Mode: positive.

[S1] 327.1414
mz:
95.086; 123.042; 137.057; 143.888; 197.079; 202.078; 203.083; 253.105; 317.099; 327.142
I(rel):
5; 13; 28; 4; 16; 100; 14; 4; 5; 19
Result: Ion formula probably C14H24NaO7+. This spectrum alone may not be enough to confirm it. Elutes at 608 s.

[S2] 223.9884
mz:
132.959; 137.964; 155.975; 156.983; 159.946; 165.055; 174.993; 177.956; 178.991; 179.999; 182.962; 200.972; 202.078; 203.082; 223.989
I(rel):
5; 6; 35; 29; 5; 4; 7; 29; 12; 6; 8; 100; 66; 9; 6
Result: Likely metal adduct ion. Elutes at 609 s.

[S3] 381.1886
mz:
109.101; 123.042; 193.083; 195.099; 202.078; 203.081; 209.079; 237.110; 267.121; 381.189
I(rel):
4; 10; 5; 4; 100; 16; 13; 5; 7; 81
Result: Assigned ions: 267.121 C12H20NaO5+, 237.110 C11H18NaO4+, 209.079 C9H14NaO4+, 195.099 C9H16NaO3+, 193.083 C9H14NaO3+, 123.042 C5H8NaO2+. Ion C18H30NaO7+, likely [M+Na]+ of C18H30O7; structure open. Elutes at 609 s.

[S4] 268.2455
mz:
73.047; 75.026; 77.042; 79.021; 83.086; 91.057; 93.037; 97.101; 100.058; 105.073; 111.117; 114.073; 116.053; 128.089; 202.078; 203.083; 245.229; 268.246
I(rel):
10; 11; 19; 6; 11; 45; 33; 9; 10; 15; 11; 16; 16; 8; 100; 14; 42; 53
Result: Unassigned. Elutes at 609 s.

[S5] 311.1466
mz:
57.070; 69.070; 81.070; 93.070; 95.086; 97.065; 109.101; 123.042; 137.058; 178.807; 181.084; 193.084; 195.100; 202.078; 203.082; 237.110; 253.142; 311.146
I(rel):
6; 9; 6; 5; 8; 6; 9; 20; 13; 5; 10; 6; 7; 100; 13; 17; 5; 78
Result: Fragment formulas: 237.110 C11H18NaO4+, 181.084 C8H14NaO3+, 137.058 C6H10NaO2+, 123.042 C5H8NaO2+, 109.101 C8H13+, 69.070 C5H9+. Ion formula probably C14H24NaO6+. Elutes at 609 s.

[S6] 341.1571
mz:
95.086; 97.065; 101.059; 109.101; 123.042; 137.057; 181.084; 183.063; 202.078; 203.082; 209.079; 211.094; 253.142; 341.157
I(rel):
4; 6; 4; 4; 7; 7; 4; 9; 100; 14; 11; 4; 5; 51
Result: Ion formula probably C15H26NaO7+. This spectrum alone may not be enough to confirm it. Much of the strong signal is not assigned to this ion. Elutes at 610 s.

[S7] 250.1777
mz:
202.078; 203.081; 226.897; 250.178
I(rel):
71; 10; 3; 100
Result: Ion formula C13H25NNaO2+; adduct and structure open. This ion alone may not settle the call. Elutes at 610 s.

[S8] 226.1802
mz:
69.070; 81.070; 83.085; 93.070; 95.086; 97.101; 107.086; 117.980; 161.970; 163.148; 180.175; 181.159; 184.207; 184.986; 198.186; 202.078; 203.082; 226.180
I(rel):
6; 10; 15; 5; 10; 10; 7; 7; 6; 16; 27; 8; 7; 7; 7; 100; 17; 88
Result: Ion formula C13H24NO2+; adduct and structure open. Elutes at 611 s.

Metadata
MS platform: Orbitrap Exploris 480
Study design: An interlaboratory ring trial of LC-MS/MS on dissolved organic matter (DOM) from seawater mixed with a Synechococcus algal extract at defined proportions. The design compares sample mixes of marine DOM and algal extract, with blanks and QC mixes, to test reproducibility across laboratories.
Run type: blank
Method: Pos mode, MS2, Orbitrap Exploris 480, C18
Title: DOM Interlab Ring Trial LCMS - Lab 26
